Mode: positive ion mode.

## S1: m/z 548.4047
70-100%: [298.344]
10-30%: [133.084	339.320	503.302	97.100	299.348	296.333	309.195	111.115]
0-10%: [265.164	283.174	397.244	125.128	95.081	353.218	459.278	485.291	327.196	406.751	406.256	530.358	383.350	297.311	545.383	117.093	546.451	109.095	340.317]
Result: By mass alone: 111.115 C8H15+, 97.100 C7H13+. RT = 32.4 min

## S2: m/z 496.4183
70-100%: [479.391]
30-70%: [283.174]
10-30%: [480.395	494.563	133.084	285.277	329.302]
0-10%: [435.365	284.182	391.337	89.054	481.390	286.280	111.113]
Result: [M+NH4]+ of C26H54O7; a weak lead is 3,6,9,12,15,18-Hexaoxadotriacontan-1-ol, CCCCCCCCCCCCCCOCCOCCOCCOCCOCCOCCO or something close to it. Likely class: Organooxygen compounds. RT = 30.6 min.
Candidates for C26H54O7 [M+NH4]+, with the chance of each: 3,6,9,12,15,18-Hexaoxadotriacontan-1-ol, CCCCCCCCCCCCCCOCCOCCOCCOCCOCCOCCO: 0.50; other: 0.50
Peak formulas, by exact mass: m/z 283.174 C12H27O7+; m/z 391.337 C22H47O5+; m/z 435.365 C24H51O6+ (C2H7NO lost); m/z 479.391 C26H55O7+ (NH3 lost)

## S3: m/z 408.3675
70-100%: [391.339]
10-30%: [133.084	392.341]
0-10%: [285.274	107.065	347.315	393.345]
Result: [M+NH4]+ of C22H46O5; a weak lead is 2-[2-[2-(2-tetradecoxyethoxy)ethoxy]ethoxy]ethanol, CCCCCCCCCCCCCCOCCOCCOCCOCCO or something close to it. Likely class: Organooxygen compounds. RT = 30.6 min.
Candidates for C22H46O5 [M+NH4]+, with the chance of each: 2-[2-[2-(2-tetradecoxyethoxy)ethoxy]ethoxy]ethanol, CCCCCCCCCCCCCCOCCOCCOCCOCCO: 0.61; other: 0.39
Peak formulas, by exact mass: m/z 391.339 C22H47O5+ (NH3 lost)

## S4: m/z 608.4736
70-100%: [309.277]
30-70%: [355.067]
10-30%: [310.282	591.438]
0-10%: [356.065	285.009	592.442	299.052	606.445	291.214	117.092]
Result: Ion C32H66NO9+, likely [M+NH4]+ of C32H62O9; structure open. This scan alone may not settle the call. RT = 31.6 min.
Candidates for C32H62O9 [M+NH4]+, with the chance of each: CCCCCCCCC=CCCCCCCCC(=O)OCCOCCOCCOCCOCCOCCOCCO (in silico): 0.15; other: 0.85
Peak formulas, by exact mass: m/z 309.277 C20H37O2+; m/z 591.438 C32H63O9+ (NH3 lost)

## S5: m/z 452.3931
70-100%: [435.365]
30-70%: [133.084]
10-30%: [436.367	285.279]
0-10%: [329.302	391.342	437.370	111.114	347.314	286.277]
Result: [M+NH4]+ of C24H50O6; a weak lead is CCCCCCCCCCCCCCOCCOCCOCCOCCOCCO or something close to it. Likely class: Organooxygen compounds. RT = 30.6 min.
Candidates for C24H50O6 [M+NH4]+, with the chance of each: CCCCCCCCCCCCCCOCCOCCOCCOCCOCCO: 0.63; other: 0.37
Peak formulas, by exact mass: m/z 391.342 C22H47O5+ (C2H7NO lost); m/z 435.365 C24H51O6+ (NH3 lost)

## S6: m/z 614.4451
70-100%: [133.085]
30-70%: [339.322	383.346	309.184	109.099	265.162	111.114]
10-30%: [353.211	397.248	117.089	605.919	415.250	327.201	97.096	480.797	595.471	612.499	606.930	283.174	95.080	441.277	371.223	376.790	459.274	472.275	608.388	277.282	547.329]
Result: Tentative formulas, best first: C37H60NO6+ (67% of fragment height). RT = 32.2 min

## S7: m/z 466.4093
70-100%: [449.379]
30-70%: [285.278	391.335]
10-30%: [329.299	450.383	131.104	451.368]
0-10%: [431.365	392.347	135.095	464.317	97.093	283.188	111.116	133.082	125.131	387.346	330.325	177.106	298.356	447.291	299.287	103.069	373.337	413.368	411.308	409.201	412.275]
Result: Precursor loses NH3 to 449.379. By mass alone: 125.131 C9H17+, 111.116 C8H15+. RT = 31.6 min

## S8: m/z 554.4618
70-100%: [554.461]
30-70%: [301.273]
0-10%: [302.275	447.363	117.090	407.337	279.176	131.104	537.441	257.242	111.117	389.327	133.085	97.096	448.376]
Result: Ion C29H64NO8+, likely [M+NH4]+ of C29H60O8; structure open. RT = 31.8 min.
Peak formulas, by exact mass: m/z 111.117 C8H15+; m/z 117.090 C6H13O2+; m/z 279.176 C13H27O6+; m/z 301.273 C18H37O3+; m/z 407.337 C22H47O6+; m/z 554.461 C29H64NO8+ precursor

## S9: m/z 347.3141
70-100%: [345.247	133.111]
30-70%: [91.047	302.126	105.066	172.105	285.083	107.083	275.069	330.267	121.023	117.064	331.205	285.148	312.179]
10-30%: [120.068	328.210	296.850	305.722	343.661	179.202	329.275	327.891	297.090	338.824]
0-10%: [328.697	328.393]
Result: Ion formula probably C20H43O4+. This scan alone may not settle the call. Much of the strong signal is not assigned to this ion. RT = 30.7 min

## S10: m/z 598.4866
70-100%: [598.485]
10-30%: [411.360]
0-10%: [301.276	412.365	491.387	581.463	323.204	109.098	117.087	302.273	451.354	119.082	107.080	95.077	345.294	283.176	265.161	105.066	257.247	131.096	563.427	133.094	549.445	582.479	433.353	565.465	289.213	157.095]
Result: Ion formula probably C31H68NO9+. RT = 31.5 min

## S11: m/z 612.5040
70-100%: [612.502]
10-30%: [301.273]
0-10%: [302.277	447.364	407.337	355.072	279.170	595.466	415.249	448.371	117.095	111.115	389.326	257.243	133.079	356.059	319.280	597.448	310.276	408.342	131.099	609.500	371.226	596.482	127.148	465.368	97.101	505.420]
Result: Ion formula probably C32H70NO9+. RT = 32.5 min.
Peak formulas, by exact mass: m/z 111.115 C8H15+; m/z 301.273 C18H37O3+; m/z 310.276 C19H36NO2+; m/z 319.280 C18H39O4+; m/z 407.337 C22H47O6+; m/z 612.502 C32H70NO9+ precursor

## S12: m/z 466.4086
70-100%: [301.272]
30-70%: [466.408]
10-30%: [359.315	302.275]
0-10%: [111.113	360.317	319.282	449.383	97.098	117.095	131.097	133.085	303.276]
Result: Ion C25H56NO6+, likely [M+NH4]+ of C25H52O6; structure open. Much of the strong signal is not assigned to this ion. RT = 32.2 min

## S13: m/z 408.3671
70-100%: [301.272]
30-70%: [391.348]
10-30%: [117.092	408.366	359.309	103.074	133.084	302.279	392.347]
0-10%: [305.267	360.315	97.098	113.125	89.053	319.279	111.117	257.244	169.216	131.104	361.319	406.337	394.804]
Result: Ion C22H50NO5+, likely [M+NH4]+ of C22H46O5; structure open. Much of the strong signal is not assigned to this ion. RT = 31.4 min

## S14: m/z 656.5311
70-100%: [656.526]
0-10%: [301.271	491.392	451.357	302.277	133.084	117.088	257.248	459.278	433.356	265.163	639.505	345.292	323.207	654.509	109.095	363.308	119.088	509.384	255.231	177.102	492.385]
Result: Ion C34H74NO10+, likely [M+NH4]+ of C34H70O10; structure open. Likely class: Organooxygen compounds. RT = 32.3 min.
Candidates for C34H70O10 [M+NH4]+, with the chance of each: CCCCCCCCCCCCOCCOCCOCCOCCOCCOC(C)COC(C)COC(C)COC(C)CO: 0.07; CCCCCCCCCCCCOCCOCCOCCOCCOCCOCCOC(C)COC(C)COC(C)COC (in silico): 0.06; other: 0.87
Peak formulas, by exact mass: m/z 255.231 C16H31O2+; m/z 257.248 C16H33O2+; m/z 265.163 C12H25O6+; m/z 301.271 C18H37O3+; m/z 363.308 C20H43O5+; m/z 451.357 C24H51O7+; m/z 639.505 C34H71O10+ (NH3 lost); m/z 656.526 C34H74NO10+ precursor

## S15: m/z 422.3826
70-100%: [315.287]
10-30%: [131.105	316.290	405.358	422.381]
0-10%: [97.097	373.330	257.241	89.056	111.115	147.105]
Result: Ion C23H52NO5+, likely [M+NH4]+ of C23H48O5; structure open. Much of the strong signal is not assigned to this ion. RT = 32.5 min

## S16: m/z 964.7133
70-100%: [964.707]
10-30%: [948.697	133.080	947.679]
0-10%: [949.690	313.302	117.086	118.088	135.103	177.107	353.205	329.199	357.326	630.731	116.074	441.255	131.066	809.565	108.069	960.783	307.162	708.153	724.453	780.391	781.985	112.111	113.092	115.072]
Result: Precursor loses NH3 to 947.679. By mass alone: 112.111 C7H14N+. RT = 32.4 min

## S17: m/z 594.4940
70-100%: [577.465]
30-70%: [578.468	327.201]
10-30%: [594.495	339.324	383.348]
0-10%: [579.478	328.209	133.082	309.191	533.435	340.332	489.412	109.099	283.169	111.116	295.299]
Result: [M+NH4]+ of C32H64O8; a weak lead is CCCCCCCCC=CCCCCCCCCOCCOCCOCCOCCOCCOCCOCCO or something close to it. RT = 33.2 min.
Candidates for C32H64O8 [M+NH4]+, with the chance of each: CCCCCCCCC=CCCCCCCCCOCCOCCOCCOCCOCCOCCOCCO: 0.56; other: 0.44
Peak formulas, by exact mass: m/z 109.099 C8H13+; m/z 309.191 C14H29O7+; m/z 327.201 C14H31O8+; m/z 489.412 C28H57O6+; m/z 533.435 C30H61O7+ (C2H7NO lost); m/z 577.465 C32H65O8+ (NH3 lost); m/z 594.495 C32H68NO8+ precursor

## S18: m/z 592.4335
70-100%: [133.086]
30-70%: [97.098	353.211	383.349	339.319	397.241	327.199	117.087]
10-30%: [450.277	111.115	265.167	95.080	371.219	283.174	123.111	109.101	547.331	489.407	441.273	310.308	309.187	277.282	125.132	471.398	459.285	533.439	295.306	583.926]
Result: By mass alone: 125.132 C9H17+, 111.115 C8H15+. RT = 32.3 min

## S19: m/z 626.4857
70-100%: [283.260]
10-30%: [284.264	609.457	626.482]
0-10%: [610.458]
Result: [M+NH4]+ of C32H64O10; probably CCCCCCCCCCCCCCCC(=O)OCCOCCOCCOCCOCCOCCOCCOCCO or a near isomer. RT = 31.2 min.
Candidates for C32H64O10 [M+NH4]+, with the chance of each: CCCCCCCCCCCCCCCC(=O)OCCOCCOCCOCCOCCOCCOCCOCCO: 0.73; other: 0.27
Peak formulas, by exact mass: m/z 283.260 C18H35O2+; m/z 609.457 C32H65O10+ (NH3 lost); m/z 626.482 C32H68NO10+ precursor

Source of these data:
Species: Bacteria (unidentified marine isolate)
Acquired on: micrOTOF-Q II
Sample metadata: material: bacterial culture extract; method: C18 reverse phase, ESI positive, micrOTOF-Q II; extract: ethyl acetate; medium: A1 liquid medium; insecticidal activity class: C
Project: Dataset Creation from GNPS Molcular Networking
